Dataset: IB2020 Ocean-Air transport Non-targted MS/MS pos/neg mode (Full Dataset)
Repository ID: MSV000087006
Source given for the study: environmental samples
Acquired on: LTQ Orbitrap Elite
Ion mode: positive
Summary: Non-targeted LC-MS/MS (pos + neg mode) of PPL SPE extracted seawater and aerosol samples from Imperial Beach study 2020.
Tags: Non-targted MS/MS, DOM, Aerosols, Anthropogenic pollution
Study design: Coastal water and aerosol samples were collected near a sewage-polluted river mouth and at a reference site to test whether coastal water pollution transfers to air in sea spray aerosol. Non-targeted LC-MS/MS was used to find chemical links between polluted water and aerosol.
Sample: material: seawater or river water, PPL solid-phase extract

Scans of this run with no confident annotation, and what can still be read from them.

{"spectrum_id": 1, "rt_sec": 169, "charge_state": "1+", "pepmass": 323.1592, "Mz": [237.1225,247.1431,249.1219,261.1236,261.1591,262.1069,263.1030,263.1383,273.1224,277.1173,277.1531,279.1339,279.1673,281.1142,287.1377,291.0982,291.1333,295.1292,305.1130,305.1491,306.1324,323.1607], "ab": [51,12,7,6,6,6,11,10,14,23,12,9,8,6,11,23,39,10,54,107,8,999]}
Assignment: Losses from the precursor: 2 H2O to 287.1377, CH2O2 to 277.1531, C2H6O to 277.1173.

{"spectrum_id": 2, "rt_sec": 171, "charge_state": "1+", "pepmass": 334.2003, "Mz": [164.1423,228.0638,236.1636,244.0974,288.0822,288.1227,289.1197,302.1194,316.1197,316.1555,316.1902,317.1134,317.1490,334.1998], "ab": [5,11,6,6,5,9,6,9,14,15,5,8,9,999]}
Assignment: Ion formula probably C19H28NO4+. This spectrum alone may not be enough to confirm it.

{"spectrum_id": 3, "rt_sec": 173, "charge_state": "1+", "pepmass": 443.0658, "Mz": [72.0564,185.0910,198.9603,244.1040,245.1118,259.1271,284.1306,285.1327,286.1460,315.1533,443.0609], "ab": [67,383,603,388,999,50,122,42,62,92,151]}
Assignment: Formula candidates: C18H20ClN2O7S+ (score 0.10, explains 75%).

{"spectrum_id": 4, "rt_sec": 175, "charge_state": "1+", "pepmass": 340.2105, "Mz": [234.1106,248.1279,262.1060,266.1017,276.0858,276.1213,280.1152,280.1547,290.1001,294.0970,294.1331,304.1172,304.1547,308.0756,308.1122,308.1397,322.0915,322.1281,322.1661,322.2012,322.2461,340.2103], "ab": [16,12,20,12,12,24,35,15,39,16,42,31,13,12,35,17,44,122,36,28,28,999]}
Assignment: Reads as calcium adduct ion (CaC12H34N3O5+). Estimated probability 0.52.

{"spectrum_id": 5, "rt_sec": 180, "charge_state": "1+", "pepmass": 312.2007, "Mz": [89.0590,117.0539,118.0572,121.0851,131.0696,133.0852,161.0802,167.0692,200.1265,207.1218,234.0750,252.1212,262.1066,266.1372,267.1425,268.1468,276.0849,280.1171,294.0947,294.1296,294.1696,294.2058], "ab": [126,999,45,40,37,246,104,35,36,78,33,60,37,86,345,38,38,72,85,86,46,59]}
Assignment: Ion C13H30NO7+, likely [M+NH4]+ of C13H26O7; structure open. Estimated probability 0.88.
Structure candidates for C13H26O7 [M+NH4]+, most likely first: 0.08 CCOCCOCCOCCOCCOCC(=O)OC | 0.07 CCOC(=O)CCOCCOCCOCCOCCO | 0.85 not listed
Annotated peaks: m/z 89.0590 C4H9O2+ | m/z 117.0539 C5H9O3+ | m/z 121.0851 C5H13O3+ | m/z 133.0852 C6H13O3+ | m/z 161.0802 C7H13O4+ | m/z 207.1218 C9H19O5+ | m/z 267.1425 C11H23O7+ loss of C2H7N

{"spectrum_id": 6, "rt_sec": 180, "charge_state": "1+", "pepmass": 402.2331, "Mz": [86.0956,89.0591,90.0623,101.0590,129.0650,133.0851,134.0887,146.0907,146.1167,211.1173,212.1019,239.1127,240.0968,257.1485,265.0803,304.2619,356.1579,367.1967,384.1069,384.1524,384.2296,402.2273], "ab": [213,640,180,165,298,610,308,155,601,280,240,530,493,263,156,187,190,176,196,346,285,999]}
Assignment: Ion C17H32N5O6+, likely [M+H]+ of C17H31N5O6; structure open. Likely class: Polypeptides. This scan alone may not settle the call. Estimated probability 0.91.
Structure candidates for C17H31N5O6 [M+H]+, most likely first: 0.07 COC(=O)C(CC(C)C)NC(=O)C(CCC(N)=O)NC(=O)C(N)CCC(N)=O (in silico) | 0.04 CCC(C)C(NC(=O)C(CCC(N)=O)NC(=O)C(N)CCC(N)=O)C(=O)OC (in silico) | 0.89 not listed
Annotated peaks: m/z 86.0956 C5H12N+ | m/z 89.0591 C4H9O2+ | m/z 101.0590 C5H9O2+ | m/z 129.0650 C5H9N2O2+ | m/z 133.0851 C6H13O3+ | m/z 146.0907 C5H12N3O2+ | m/z 146.1167 C7H16NO2+ | m/z 211.1173 C9H15N4O2+ | m/z 212.1019 C9H14N3O3+ | m/z 239.1127 C10H15N4O3+ | m/z 240.0968 C10H14N3O4+ | m/z 257.1485 C12H21N2O4+ | m/z 402.2273 C17H32N5O6+ (precursor)

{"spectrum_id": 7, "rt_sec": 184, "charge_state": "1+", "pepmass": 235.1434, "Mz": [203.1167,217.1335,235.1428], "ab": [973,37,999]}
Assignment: Ion C13H19N2O2+, likely [M+H]+ of C13H18N2O2; structure open. Estimated probability 0.72.
Annotated peaks: m/z 203.1167 C12H15N2O+ loss of CH4O | m/z 235.1428 C13H19N2O2+ (precursor)

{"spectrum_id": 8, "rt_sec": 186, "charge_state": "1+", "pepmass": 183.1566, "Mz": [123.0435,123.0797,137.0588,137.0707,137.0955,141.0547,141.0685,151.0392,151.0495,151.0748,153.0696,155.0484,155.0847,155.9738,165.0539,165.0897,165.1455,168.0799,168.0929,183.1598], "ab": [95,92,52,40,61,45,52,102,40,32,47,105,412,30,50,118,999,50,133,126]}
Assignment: Losses from the precursor: H2O to 165.1455.
